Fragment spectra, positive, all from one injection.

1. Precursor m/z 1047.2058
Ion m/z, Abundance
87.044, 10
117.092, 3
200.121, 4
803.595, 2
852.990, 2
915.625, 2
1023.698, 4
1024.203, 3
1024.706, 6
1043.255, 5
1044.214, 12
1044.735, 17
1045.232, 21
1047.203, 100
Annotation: Small ions: 117.092 C6H13O2+, 87.044 C4H7O2+. Retention 627 s.

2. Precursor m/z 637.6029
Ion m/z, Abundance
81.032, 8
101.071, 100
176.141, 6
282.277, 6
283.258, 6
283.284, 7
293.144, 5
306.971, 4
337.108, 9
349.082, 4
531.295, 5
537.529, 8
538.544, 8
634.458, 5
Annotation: Likely inorganic or metal-containing ion. This scan alone may not settle the call. (p = 0.63). Retention 628 s.

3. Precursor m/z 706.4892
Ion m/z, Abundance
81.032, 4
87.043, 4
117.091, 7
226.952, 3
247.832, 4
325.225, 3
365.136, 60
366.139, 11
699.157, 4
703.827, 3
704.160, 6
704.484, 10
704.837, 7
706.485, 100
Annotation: Small ions: 117.091 C6H13O2+, 87.043 C4H7O2+. Retention 635 s.

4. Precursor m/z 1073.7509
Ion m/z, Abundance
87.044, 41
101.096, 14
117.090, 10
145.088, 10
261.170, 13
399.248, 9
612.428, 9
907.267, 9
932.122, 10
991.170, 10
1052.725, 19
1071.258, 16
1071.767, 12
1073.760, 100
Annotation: Small ions: 87.044 C4H7O2+. Retention 641 s.

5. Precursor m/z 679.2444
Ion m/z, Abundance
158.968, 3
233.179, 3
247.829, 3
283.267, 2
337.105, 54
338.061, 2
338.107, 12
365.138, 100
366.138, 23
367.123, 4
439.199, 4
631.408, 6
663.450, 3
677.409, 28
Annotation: Best ion formula, uncertain: C35H35N8O5S+. This scan alone may not settle the call. (p = 0.69). Retention 645 s.
Possible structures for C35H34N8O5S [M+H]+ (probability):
- [C-]#[N+]C(=Cc1cc2c(s1)-c1ccc(N(C)CCOC(=O)NCc3ccc(COc4nc(N)nc5nc[nH]c45)cc3)cc1C2(C)C)C(=O)OC (0.13)
- COC(=O)C(C#N)=Cc1cc2c(s1)-c1ccc(N(C)CCOC(=O)NCc3ccc(COc4nc(N)nc5nc[nH]c45)cc3)cc1C2(C)C (0.06)
- something else (0.81)

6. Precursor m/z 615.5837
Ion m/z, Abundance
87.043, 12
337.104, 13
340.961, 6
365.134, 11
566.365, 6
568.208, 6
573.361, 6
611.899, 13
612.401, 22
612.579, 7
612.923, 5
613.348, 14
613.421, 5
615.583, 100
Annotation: Best ion formula, uncertain: C38H76N2NaO2+. Another ion of the same compound would help confirm this. Retention 646 s.

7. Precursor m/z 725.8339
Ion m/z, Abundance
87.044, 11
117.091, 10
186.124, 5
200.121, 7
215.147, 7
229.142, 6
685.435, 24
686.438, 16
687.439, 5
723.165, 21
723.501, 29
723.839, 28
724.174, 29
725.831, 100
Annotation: Small ions: 117.091 C6H13O2+, 87.044 C4H7O2+. Retention 646 s.

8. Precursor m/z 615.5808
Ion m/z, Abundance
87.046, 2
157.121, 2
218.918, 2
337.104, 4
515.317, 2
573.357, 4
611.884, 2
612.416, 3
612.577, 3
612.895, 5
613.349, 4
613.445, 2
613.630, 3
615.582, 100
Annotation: Best ion formula, uncertain: C38H76N2NaO2+. Another ion of the same compound would help confirm this. Retention 647 s.

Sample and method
Organism: Homo sapiens
Instrument: maXis
Material: feces
Project: Danone fermentation study
Accession: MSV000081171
